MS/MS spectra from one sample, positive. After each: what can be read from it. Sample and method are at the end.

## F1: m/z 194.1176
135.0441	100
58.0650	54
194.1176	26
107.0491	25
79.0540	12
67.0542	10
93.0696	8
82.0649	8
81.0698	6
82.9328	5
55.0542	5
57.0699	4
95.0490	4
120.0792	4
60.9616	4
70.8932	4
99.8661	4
Tentatively (4-carboxyphenyl)methyl-trimethylazanium, C[N+](C)(C)Cc1ccc(C(=O)O)cc1 (C11H16NO2, [M]+). (p = 0.55). RT 318 s.
Annotated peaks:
55.0542 C4H7+ (loss of C7H9NO2)
57.0699 C4H9+ (loss of C7H7NO2)
58.0650 C3H8N+ (loss of C8H8O2)
67.0542 C5H7+ (loss of C6H9NO2)
79.0540 C6H7+ (loss of C5H9NO2)
81.0698 C6H9+ (loss of C5H7NO2)
82.0649 C5H8N+ (loss of C6H8O2)
93.0696 C7H9+ (loss of C4H7NO2)
107.0491 C7H7O+ (loss of C4H9NO)
135.0441 C8H7O2+ (loss of C3H9N)
194.1176 C11H16NO2+ precursor
Ranked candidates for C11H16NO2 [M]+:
(4-carboxyphenyl)methyl-trimethylazanium, C[N+](C)(C)Cc1ccc(C(=O)O)cc1: 0.55
(3-carboxyphenyl)methyl-trimethylazanium, C[N+](C)(C)Cc1cccc(C(=O)O)c1: 0.06
not listed: 0.39

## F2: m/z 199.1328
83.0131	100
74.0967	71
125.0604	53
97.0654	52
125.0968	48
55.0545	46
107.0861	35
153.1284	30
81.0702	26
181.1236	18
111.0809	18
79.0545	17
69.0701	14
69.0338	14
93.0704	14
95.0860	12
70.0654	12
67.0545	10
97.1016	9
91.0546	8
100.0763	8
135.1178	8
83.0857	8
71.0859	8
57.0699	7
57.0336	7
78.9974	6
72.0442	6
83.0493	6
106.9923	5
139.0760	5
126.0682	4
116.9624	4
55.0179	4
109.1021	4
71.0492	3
Fragments with one fitting formula: 111.0809 C7H11O+, 97.1016 C7H13+, 83.0857 C6H11+, 83.0493 C5H7O+, 83.0131 C4H3O2+, 81.0702 C6H9+, 79.0545 C6H7+, 74.0967 C4H12N+, 71.0859 C5H11+, 69.0701 C5H9+, 69.0338 C4H5O+, 67.0545 C5H7+, 57.0699 C4H9+, 57.0336 C3H5O+, 55.0545 C4H7+. RT 322 s.

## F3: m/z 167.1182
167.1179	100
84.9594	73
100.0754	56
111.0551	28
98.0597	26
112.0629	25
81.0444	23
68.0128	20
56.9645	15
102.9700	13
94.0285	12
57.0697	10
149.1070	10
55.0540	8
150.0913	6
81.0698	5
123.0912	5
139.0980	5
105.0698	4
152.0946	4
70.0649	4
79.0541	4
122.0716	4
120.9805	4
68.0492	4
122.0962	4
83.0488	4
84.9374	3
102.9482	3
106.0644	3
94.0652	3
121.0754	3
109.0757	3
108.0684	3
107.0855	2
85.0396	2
Likely formula C9H14N2O ([M+H]+, ion C9H15N2O+). (p = 0.88). RT 330 s.
Annotated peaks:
55.0540 C4H7+ (loss of C5H8N2O)
57.0697 C4H9+ (loss of C5H6N2O)
68.0128 C3H2NO+ (loss of C6H13N)
68.0492 C4H6N+ (loss of C5H9NO)
70.0649 C4H8N+ (loss of C5H7NO)
79.0541 C6H7+ (loss of C3H8N2O)
81.0444 C4H5N2+ (loss of C5H10O)
81.0698 C6H9+ (loss of C3H6N2O)
94.0285 C5H4NO+ (loss of C4H11N)
94.0652 C6H8N+ (loss of C3H7NO)
98.0597 C5H8NO+ (loss of C4H7N)
100.0754 C5H10NO+ (loss of C4H5N)
105.0698 C8H9+ (loss of CH6N2O)
106.0644 C7H8N+ (loss of C2H7NO)
111.0551 C5H7N2O+ (loss of C4H8)
122.0962 C8H12N+ (loss of CH3NO)
123.0912 C7H11N2+ (loss of C2H4O)
149.1070 C9H13N2+ (loss of H2O)
150.0913 C9H12NO+ (loss of NH3)
167.1179 C9H15N2O+ precursor

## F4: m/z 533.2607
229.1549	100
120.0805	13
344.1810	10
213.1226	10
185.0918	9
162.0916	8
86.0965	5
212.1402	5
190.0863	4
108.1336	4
Tentative formulas, best first: C26H37N4O8+ (94% of fragment height). Fragments with one fitting formula: 120.0805 C8H10N+. RT 335 s.

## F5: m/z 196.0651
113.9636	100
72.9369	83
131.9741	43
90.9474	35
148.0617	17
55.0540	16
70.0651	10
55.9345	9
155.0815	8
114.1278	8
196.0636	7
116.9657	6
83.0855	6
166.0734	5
Neutral losses: CH4S to 148.0617. Fragments with one fitting formula: 148.0617 C6H6N5+, 70.0651 C4H8N+, 55.0540 C4H7+. RT 337 s.

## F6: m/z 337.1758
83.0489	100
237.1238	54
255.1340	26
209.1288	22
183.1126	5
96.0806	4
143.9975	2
Likely formula C17H24N2O5 ([M+H]+, ion C17H25N2O5+). (p = 0.71). RT 340 s.
Annotated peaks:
83.0489 C5H7O+
96.0806 C6H10N+
183.1126 C9H15N2O2+ (loss of C8H10O3)
209.1288 C11H17N2O2+ (loss of C6H8O3)
237.1238 C12H17N2O3+ (loss of C5H8O2)
255.1340 C12H19N2O4+ (loss of C5H6O)

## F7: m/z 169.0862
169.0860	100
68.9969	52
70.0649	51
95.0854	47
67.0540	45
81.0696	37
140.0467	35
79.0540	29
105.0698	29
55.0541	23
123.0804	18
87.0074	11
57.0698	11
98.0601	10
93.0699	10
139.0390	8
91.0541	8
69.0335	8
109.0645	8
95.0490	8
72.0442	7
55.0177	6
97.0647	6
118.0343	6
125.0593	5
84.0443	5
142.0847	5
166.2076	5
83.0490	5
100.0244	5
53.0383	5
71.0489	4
Neutral losses: CH2O2 to 123.0804, C2H4O2 to 109.0645, CH2O2 + H2O to 105.0698, C2H2O3 to 95.0854. Fragments with one fitting formula: 139.0390 C7H7O3+, 125.0593 C7H9O2+, 123.0804 C8H11O+, 109.0645 C7H9O+, 105.0698 C8H9+, 98.0601 C5H8NO+, 97.0647 C6H9O+, 95.0854 C7H11+, 95.0490 C6H7O+, 93.0699 C7H9+, 91.0541 C7H7+, 87.0074 C3H3O3+, 83.0490 C5H7O+, 81.0696 C6H9+, 79.0540 C6H7+, 71.0489 C4H7O+, 69.0335 C4H5O+, 67.0540 C5H7+, 57.0698 C4H9+, 55.0541 C4H7+, 55.0177 C3H3O+, 53.0383 C4H5+. RT 346 s.

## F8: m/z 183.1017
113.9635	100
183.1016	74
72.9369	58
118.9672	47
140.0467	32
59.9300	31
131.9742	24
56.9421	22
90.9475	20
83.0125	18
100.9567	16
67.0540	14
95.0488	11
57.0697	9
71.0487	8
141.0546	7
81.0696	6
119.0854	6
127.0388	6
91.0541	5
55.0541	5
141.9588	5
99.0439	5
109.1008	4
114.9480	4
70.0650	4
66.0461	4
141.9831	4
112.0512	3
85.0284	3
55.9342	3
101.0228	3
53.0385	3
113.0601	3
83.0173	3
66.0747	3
Likely formula C10H14O3 ([M+H]+, ion C10H15O3+). Much of the strong signal is not assigned to this ion. RT 352 s.

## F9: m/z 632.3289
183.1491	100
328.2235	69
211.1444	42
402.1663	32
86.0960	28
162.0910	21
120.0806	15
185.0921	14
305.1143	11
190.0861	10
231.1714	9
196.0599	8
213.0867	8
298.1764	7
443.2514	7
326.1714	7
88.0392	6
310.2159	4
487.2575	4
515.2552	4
Ion formula probably C31H46N5O9+. (p = 0.51). RT 362 s.
Annotated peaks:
86.0960 C5H12N+
88.0392 C3H6NO2+
120.0806 C8H10N+
162.0910 C10H12NO+
183.1491 C10H19N2O+
185.0921 C8H13N2O3+
190.0861 C11H12NO2+
196.0599 C9H10NO4+
211.1444 C11H19N2O2+
213.0867 C9H13N2O4+
298.1764 C14H24N3O4+
305.1143 C18H15N3O2+•
310.2159 C21H28NO+
326.1714 C15H24N3O5+
328.2235 C16H30N3O4+
402.1663 C20H24N3O6+
487.2575 C30H35N2O4+ (loss of CH11N3O5)

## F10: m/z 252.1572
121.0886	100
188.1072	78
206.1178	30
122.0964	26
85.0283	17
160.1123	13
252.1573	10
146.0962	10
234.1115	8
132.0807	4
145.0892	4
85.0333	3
Ion formula probably C12H23NNaO3+. Another ion of the same compound would help confirm this. (p = 0.74). RT 372 s.
Annotated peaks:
85.0283 C4H5O2+ (loss of C8H18NNaO)
121.0886 C8H11N+•
122.0964 C8H12N+ (loss of C4H11NaO3)
132.0807 C9H10N+ (loss of C3H13NaO3)
146.0962 C10H12N+ (loss of C2H11NaO3)
160.1123 C11H14N+ (loss of CH9NaO3)
252.1573 C12H23NNaO3+ precursor

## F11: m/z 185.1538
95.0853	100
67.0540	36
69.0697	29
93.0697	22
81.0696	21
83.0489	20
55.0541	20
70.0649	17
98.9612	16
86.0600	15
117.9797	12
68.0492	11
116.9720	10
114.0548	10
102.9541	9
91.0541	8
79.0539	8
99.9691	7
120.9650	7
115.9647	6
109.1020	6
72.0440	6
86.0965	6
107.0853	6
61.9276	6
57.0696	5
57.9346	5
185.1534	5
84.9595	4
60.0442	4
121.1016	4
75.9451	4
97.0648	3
Fragments with one fitting formula: 95.0853 C7H11+, 83.0489 C5H7O+, 81.0696 C6H9+, 69.0697 C5H9+, 67.0540 C5H7+, 55.0541 C4H7+. RT 383 s.

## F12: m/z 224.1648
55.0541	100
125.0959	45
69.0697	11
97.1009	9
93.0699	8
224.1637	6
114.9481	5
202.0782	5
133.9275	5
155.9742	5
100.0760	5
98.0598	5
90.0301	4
Ion formula probably C13H22NO2+. (p = 0.82). RT 390 s.
Annotated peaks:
55.0541 C4H7+ (loss of C9H15NO2)
69.0697 C5H9+ (loss of C8H13NO2)
93.0699 C7H9+ (loss of C6H13NO2)
97.1009 C7H13+ (loss of C6H9NO2)
98.0598 C5H8NO+ (loss of C8H14O)
100.0760 C5H10NO+ (loss of C8H12O)
125.0959 C8H13O+ (loss of C5H9NO)
224.1637 C13H22NO2+ precursor

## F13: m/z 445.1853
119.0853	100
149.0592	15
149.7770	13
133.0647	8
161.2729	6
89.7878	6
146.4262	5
The ion is C24H29O8+. (p = 0.93). RT 458 s.
Annotated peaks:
119.0853 C9H11+
133.0647 C9H9O+
149.0592 C9H9O2+

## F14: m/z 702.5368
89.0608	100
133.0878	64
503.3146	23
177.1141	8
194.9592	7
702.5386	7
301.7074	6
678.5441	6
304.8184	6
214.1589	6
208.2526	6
Ion formula probably C35H76NO12+. RT 538 s.

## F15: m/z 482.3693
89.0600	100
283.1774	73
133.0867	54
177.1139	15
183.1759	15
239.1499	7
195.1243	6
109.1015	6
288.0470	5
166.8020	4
The ion is C24H52NO8+. This scan alone may not settle the call. RT 538 s.

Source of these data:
Sample origin: Amycolatopsis japonicum
MS platform: Orbitrap ID-X
Preparation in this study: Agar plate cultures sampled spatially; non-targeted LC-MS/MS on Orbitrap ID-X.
Genotype: EDDS gene deletion mutant
Setting: agar plate
Project: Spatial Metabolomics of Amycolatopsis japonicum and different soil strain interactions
Tags: Amycolatopsis japonicum, Soil bacteria, Metabolic interaction
